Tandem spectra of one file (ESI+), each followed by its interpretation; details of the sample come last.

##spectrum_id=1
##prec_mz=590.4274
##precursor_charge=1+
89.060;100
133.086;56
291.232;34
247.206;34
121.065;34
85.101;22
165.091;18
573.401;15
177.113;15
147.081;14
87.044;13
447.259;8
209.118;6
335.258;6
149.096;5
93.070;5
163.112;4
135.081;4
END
[M+NH4]+ of C31H56O9; a weak lead is CCCCCCCCCc1ccc(OCCOCCOCCOCCOCCOCCOCCOCCO)cc1 or something close to it. Elutes at 383 s.
Peak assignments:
85.101 C6H13+
87.044 C4H7O2+
93.070 C7H9+
121.065 C8H9O+
135.081 C9H11O+
147.081 C10H11O+
149.096 C10H13O+
163.112 C11H15O+
165.091 C10H13O2+
209.118 C12H17O3+
247.206 C17H27O+
291.232 C19H31O2+
447.259 C22H39O9+
573.401 C31H57O9+ (NH3 lost)
Possible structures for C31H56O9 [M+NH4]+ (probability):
CCCCCCCCCc1ccc(OCCOCCOCCOCCOCCOCCOCCOCCO)cc1 0.30
CCCCCCC(C)(C)c1ccc(OCCOCCOCCOCCOCCOCCOCCOCCO)cc1 0.20
something else 0.50

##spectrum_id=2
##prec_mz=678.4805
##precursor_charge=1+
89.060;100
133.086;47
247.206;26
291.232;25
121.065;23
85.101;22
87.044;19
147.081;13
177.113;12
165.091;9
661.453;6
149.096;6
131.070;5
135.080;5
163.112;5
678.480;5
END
[M+NH4]+ of C35H64O11; a weak lead is CCCCCCCCCc1ccc(OCCOCCOCCOCCOCCOCCOCCOCCOCCOCCO)cc1 or something close to it. Class: Phenol ethers. Elutes at 381 s.
Peak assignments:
85.101 C6H13+
87.044 C4H7O2+
89.060 C4H9O2+
121.065 C8H9O+
131.070 C6H11O3+
133.086 C6H13O3+
135.080 C9H11O+
147.081 C10H11O+
149.096 C10H13O+
163.112 C11H15O+
165.091 C10H13O2+
177.113 C8H17O4+
247.206 C17H27O+
291.232 C19H31O2+
661.453 C35H65O11+ (NH3 lost)
678.480 precursor
Possible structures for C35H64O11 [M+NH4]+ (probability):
CCCCCCCCCc1ccc(OCCOCCOCCOCCOCCOCCOCCOCCOCCOCCO)cc1 0.18
CCCCCCC(C)(C)c1ccc(OCCOCCOCCOCCOCCOCCOCCOCCOCCOCCO)cc1 0.14
CC(C)CC(C)CC(C)c1ccc(OCCOCCOCCOCCOCCOCCOCCOCCOCCOCCO)cc1 0.06
something else 0.62

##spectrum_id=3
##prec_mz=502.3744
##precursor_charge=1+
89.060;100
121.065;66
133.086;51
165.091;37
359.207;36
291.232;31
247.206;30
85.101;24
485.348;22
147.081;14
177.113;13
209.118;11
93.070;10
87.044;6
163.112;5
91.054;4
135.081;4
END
[M+NH4]+ of C27H48O7; a weak lead is CCCCCCCCCc1ccc(OCCOCCOCCOCCOCCOCCO)cc1 or something close to it. Elutes at 385 s.
Peak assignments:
85.101 C6H13+
87.044 C4H7O2+
91.054 C7H7+
93.070 C7H9+
121.065 C8H9O+
135.081 C9H11O+
147.081 C10H11O+
163.112 C11H15O+
165.091 C10H13O2+
209.118 C12H17O3+
247.206 C17H27O+
359.207 C18H31O7+
485.348 C27H49O7+ (NH3 lost)
Possible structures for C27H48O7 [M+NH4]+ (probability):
CCCCCCC(C)(C)c1ccc(OCCOCCOCCOCCOCCOCCO)cc1 0.21
CCCCCCCCCc1ccc(OCCOCCOCCOCCOCCOCCO)cc1 0.14
something else 0.65

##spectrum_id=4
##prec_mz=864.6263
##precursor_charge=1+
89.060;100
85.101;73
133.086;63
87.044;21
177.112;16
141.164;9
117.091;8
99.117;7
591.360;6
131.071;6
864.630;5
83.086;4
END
Ion C42H90NO16+, likely [M+NH4]+ of C42H86O16; structure open. Elutes at 384 s.
Peak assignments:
83.086 C6H11+
85.101 C6H13+
87.044 C4H7O2+
89.060 C4H9O2+
99.117 C7H15+
117.091 C6H13O2+
131.071 C6H11O3+
133.086 C6H13O3+
141.164 C10H21+
177.112 C8H17O4+
591.360 C26H55O14+
864.630 precursor
Possible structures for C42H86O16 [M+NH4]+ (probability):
CCCCCCCCCCCCOCCOCCOCCOCCOCCOCCOCCOCCOCCOCCOCCOCCOCCOCCOCCO 0.30
something else 0.70

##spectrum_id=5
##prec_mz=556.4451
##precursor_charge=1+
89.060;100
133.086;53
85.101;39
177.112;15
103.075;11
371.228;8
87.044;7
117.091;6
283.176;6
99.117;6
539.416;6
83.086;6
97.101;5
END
[M+NH4]+ of C28H58O9; a weak lead is Octaethylene glycol monododecyl ether, CCCCCCCCCCCCOCCOCCOCCOCCOCCOCCOCCOCCO or something close to it. Class: Organooxygen compounds. Elutes at 388 s.
Peak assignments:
83.086 C6H11+
85.101 C6H13+
87.044 C4H7O2+
89.060 C4H9O2+
97.101 C7H13+
99.117 C7H15+
103.075 C5H11O2+
117.091 C6H13O2+
133.086 C6H13O3+
177.112 C8H17O4+
283.176 C12H27O7+
371.228 C16H35O9+
539.416 C28H59O9+ (NH3 lost)
Possible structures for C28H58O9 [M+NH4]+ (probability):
Octaethylene glycol monododecyl ether, CCCCCCCCCCCCOCCOCCOCCOCCOCCOCCOCCOCCO 0.57
something else 0.43

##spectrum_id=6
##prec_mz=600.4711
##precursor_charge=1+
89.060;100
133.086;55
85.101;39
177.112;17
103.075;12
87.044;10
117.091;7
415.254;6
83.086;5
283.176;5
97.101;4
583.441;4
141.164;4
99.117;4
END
[M+NH4]+ of C30H62O10; a weak lead is CCCCCCCCCCOCC(C)OCC(C)OCCOCCOCCOCCOCCOCCOCCO or something close to it. Class: Organooxygen compounds. Elutes at 387 s.
Peak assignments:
83.086 C6H11+
85.101 C6H13+
87.044 C4H7O2+
89.060 C4H9O2+
97.101 C7H13+
99.117 C7H15+
103.075 C5H11O2+
117.091 C6H13O2+
133.086 C6H13O3+
141.164 C10H21+
177.112 C8H17O4+
283.176 C12H27O7+
415.254 C18H39O10+
583.441 C30H63O10+ (NH3 lost)
Possible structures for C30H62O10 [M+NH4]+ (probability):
CCCCCCCCCCOCC(C)OCC(C)OCCOCCOCCOCCOCCOCCOCCO 0.51
Polidocanol, CCCCCCCCCCCCOCCOCCOCCOCCOCCOCCOCCOCCOCCO 0.03
something else 0.46

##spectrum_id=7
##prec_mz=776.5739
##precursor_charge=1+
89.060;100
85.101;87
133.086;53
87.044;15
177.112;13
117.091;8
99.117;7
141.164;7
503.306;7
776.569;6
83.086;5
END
Ion C38H82NO14+, likely [M+NH4]+ of C38H78O14; structure open. Class: Organooxygen compounds. Elutes at 386 s.
Peak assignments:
83.086 C6H11+
85.101 C6H13+
87.044 C4H7O2+
89.060 C4H9O2+
99.117 C7H15+
117.091 C6H13O2+
133.086 C6H13O3+
141.164 C10H21+
177.112 C8H17O4+
503.306 C22H47O12+
776.569 precursor
Possible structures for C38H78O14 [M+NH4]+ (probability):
CCCCCCCCCCCCOCCOCCOCCOCCOCCOCCOCCOCCOCCOCCOCCOCCOCCO 0.30
something else 0.70

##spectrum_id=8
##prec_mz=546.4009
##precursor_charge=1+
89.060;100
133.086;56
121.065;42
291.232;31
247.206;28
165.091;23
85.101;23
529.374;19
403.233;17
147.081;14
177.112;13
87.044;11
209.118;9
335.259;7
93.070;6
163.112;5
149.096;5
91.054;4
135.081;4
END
[M+NH4]+ of C29H52O8; a weak lead is CCCCCCCCCc1ccc(OCCOCCOCCOCCOCCOCCOCCO)cc1 or something close to it. Elutes at 385 s.
Peak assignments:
85.101 C6H13+
87.044 C4H7O2+
91.054 C7H7+
93.070 C7H9+
121.065 C8H9O+
135.081 C9H11O+
147.081 C10H11O+
149.096 C10H13O+
163.112 C11H15O+
165.091 C10H13O2+
209.118 C12H17O3+
247.206 C17H27O+
291.232 C19H31O2+
403.233 C20H35O8+
529.374 C29H53O8+ (NH3 lost)
Possible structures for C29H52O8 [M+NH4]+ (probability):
CCCCCCCCCc1ccc(OCCOCCOCCOCCOCCOCCOCCO)cc1 0.22
CCCCCCC(C)(C)c1ccc(OCCOCCOCCOCCOCCOCCOCCO)cc1 0.18
something else 0.60

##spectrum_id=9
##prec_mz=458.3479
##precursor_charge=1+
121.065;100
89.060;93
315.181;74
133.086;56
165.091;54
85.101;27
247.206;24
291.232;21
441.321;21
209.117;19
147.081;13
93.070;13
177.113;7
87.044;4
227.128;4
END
[M+NH4]+ of C25H44O6; a weak lead is CCCCCCCCCc1ccc(OCCOCCOCCOCCOCCO)cc1 or something close to it. Class: Benzene and substituted derivatives. Elutes at 386 s.
Peak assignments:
85.101 C6H13+
87.044 C4H7O2+
93.070 C7H9+
121.065 C8H9O+
147.081 C10H11O+
165.091 C10H13O2+
209.117 C12H17O3+
227.128 C12H19O4+
247.206 C17H27O+
315.181 C16H27O6+
441.321 C25H45O6+ (NH3 lost)
Possible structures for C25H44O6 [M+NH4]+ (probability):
CCCCCCC(C)(C)c1ccc(OCCOCCOCCOCCOCCO)cc1 0.28
CCCCCCCCCc1ccc(OCCOCCOCCOCCOCCO)cc1 0.14
something else 0.58

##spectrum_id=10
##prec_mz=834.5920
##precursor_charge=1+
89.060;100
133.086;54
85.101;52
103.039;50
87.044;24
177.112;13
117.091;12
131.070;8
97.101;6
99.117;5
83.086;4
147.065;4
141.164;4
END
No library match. No formula scored well. Low-mass fragments fit 133.086 C6H13O3+, 117.091 C6H13O2+, 103.039 C4H7O3+, 97.101 C7H13+, 89.060 C4H9O2+, 87.044 C4H7O2+, 85.101 C6H13+. Possible markers: 133.086 (polyethylene glycol unit), 89.060 (polyethylene glycol unit). Elutes at 387 s.

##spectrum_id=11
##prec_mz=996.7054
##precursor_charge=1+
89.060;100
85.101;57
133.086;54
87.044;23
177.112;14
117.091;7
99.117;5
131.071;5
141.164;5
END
Ion C48H102NO19+, likely [M+NH4]+ of C48H98O19; structure open. Elutes at 381 s.
Peak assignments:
85.101 C6H13+
87.044 C4H7O2+
89.060 C4H9O2+
99.117 C7H15+
117.091 C6H13O2+
131.071 C6H11O3+
133.086 C6H13O3+
141.164 C10H21+
177.112 C8H17O4+
Possible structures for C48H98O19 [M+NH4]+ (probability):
CCCCCCCCCCCCOCCOCCOCCOCCOCCOCCOCCOCCOCCOCCOCCOCCOCCOCCOCCOCCOCCOCCO 0.30
something else 0.70

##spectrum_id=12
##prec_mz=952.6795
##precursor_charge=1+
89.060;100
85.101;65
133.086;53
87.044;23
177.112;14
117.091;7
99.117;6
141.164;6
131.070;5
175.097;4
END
[M+NH4]+ of C46H94O18; a weak lead is CCCCCCCCCCCCOCCOCCOCCOCCOCCOCCOCCOCCOCCOCCOCCOCCOCCOCCOCCOCCOCCO or something close to it. Class: Organooxygen compounds. Elutes at 381 s.
Peak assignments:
85.101 C6H13+
87.044 C4H7O2+
89.060 C4H9O2+
99.117 C7H15+
117.091 C6H13O2+
131.070 C6H11O3+
133.086 C6H13O3+
141.164 C10H21+
175.097 C8H15O4+
177.112 C8H17O4+
Possible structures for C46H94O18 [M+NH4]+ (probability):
CCCCCCCCCCCCOCCOCCOCCOCCOCCOCCOCCOCCOCCOCCOCCOCCOCCOCCOCCOCCOCCO 0.56
something else 0.44

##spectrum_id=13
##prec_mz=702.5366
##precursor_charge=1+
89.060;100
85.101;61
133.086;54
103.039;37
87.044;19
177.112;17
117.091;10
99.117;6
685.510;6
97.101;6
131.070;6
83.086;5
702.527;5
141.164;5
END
Ion C35H76NO12+, likely [M+NH4]+ of C35H72O12; structure open. Elutes at 388 s.
Peak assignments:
83.086 C6H11+
85.101 C6H13+
87.044 C4H7O2+
89.060 C4H9O2+
97.101 C7H13+
99.117 C7H15+
103.039 C4H7O3+
117.091 C6H13O2+
131.070 C6H11O3+
133.086 C6H13O3+
141.164 C10H21+
177.112 C8H17O4+
685.510 C35H73O12+ (NH3 lost)
Possible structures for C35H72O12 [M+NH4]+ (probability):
CCCCCCCCCCCCCOCCOCCOCCOCCOCCOCCOCCOCCOCCOCCOCCO 0.47
CC(C)CCCCCCCCCCOCCOCCOCCOCCOCCOCCOCCOCCOCCOCCOCCO 0.04
something else 0.49

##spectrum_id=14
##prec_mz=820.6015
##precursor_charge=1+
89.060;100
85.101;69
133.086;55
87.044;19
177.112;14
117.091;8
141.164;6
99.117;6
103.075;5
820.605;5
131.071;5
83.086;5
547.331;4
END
Ion C40H86NO15+, likely [M+NH4]+ of C40H82O15; structure open. Elutes at 383 s.
Peak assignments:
83.086 C6H11+
85.101 C6H13+
87.044 C4H7O2+
89.060 C4H9O2+
99.117 C7H15+
103.075 C5H11O2+
117.091 C6H13O2+
131.071 C6H11O3+
133.086 C6H13O3+
141.164 C10H21+
177.112 C8H17O4+
547.331 C24H51O13+
820.605 precursor
Possible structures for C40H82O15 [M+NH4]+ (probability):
CCCCCCCCCCCCOCCOCCOCCOCCOCCOCCOCCOCCOCCOCCOCCOCCOCCOCCO 0.30
something else 0.70

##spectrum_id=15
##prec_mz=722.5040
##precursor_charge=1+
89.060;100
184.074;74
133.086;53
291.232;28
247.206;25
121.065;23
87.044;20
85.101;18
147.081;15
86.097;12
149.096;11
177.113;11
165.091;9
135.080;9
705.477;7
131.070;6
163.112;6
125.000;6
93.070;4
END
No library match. Tentative formulas, best first: C35H73NNaO12+ (score 0.33, explains 100%). Low-mass fragments fit 163.112 C11H15O+, 149.096 C10H13O+, 133.086 C6H13O3+, 131.070 C6H11O3+, 121.065 C8H9O+, 89.060 C4H9O2+, 87.044 C4H7O2+, 86.097 C5H12N+, 85.101 C6H13+. Possible markers: 133.086 (polyethylene glycol unit), 89.060 (polyethylene glycol unit). Elutes at 382 s.

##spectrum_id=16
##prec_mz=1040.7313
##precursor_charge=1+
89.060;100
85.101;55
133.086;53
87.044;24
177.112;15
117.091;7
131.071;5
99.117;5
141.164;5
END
[M+NH4]+ of C50H102O20; a weak lead is CCCCCCCCCCCCOCCOCCOCCOCCOCCOCCOCCOCCOCCOCCOCCOCCOCCOCCOCCOCCOCCOCCOCCO or something close to it. Elutes at 380 s.
Peak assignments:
85.101 C6H13+
87.044 C4H7O2+
89.060 C4H9O2+
99.117 C7H15+
117.091 C6H13O2+
131.071 C6H11O3+
133.086 C6H13O3+
141.164 C10H21+
177.112 C8H17O4+
Possible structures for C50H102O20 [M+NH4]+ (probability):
CCCCCCCCCCCCOCCOCCOCCOCCOCCOCCOCCOCCOCCOCCOCCOCCOCCOCCOCCOCCOCCOCCOCCO 0.52
something else 0.48

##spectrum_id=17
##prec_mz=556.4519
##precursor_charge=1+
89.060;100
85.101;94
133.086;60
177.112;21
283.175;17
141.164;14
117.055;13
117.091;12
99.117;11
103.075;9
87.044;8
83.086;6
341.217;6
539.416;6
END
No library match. No formula scored well. Low-mass fragments fit 141.164 C10H21+, 133.086 C6H13O3+, 117.091 C6H13O2+, 117.055 C5H9O3+, 103.075 C5H11O2+, 99.117 C7H15+, 89.060 C4H9O2+, 87.044 C4H7O2+, 85.101 C6H13+, 83.086 C6H11+. Possible markers: 133.086 (polyethylene glycol unit), 89.060 (polyethylene glycol unit). Elutes at 386 s.

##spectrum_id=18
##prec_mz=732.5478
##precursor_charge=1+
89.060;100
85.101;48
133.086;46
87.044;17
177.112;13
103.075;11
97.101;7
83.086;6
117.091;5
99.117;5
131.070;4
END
[M+NH4]+ of C36H74O13; a weak lead is CCCCCCCCCCCCOCCOCCOCCOCCOCCOCCOCCOCCOCCOCCOCCOCCO or something close to it. Elutes at 384 s.
Peak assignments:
83.086 C6H11+
85.101 C6H13+
87.044 C4H7O2+
89.060 C4H9O2+
97.101 C7H13+
99.117 C7H15+
103.075 C5H11O2+
117.091 C6H13O2+
131.070 C6H11O3+
133.086 C6H13O3+
177.112 C8H17O4+
Possible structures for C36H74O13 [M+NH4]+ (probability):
CCCCCCCCCCCCOCCOCCOCCOCCOCCOCCOCCOCCOCCOCCOCCOCCO 0.53
something else 0.47

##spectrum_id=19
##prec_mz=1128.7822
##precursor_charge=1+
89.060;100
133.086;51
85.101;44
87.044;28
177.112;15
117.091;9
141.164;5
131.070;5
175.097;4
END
[M+NH4]+ of C54H110O22; a weak lead is CCCCCCCCCCCCOCCOCCOCCOCCOCCOCCOCCOCCOCCOCCOCCOCCOCCOCCOCCOCCOCCOCCOCCOCCOCCO or something close to it. Elutes at 379 s.
Peak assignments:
85.101 C6H13+
87.044 C4H7O2+
89.060 C4H9O2+
117.091 C6H13O2+
131.070 C6H11O3+
133.086 C6H13O3+
141.164 C10H21+
175.097 C8H15O4+
177.112 C8H17O4+
Possible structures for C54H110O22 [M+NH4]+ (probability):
CCCCCCCCCCCCOCCOCCOCCOCCOCCOCCOCCOCCOCCOCCOCCOCCOCCOCCOCCOCCOCCOCCOCCOCCOCCO 0.31
CCCCCCCCCCOCCOCCOCCOCCOCCOCCOCCOCCOCCOCCOCCOCCOCCOCCOCCOCCOCCOCCOCCOCCOCCOCC (in silico) 0.04
CCCCCCCCCCCCOC(C)OCCOCCOCCOCCOCCOCCOCCOCCOCCOCCOCCOCCOCCOCCOCCOCCOCCOCCOCCOCCO (in silico) 0.03
something else 0.62

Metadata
Study organism: Homo sapiens
Acquired on: Q Exactive
Preparation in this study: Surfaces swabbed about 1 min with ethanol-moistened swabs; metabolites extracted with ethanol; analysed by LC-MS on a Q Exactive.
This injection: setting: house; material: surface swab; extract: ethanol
Data set: Homechem LCMS data
Keywords: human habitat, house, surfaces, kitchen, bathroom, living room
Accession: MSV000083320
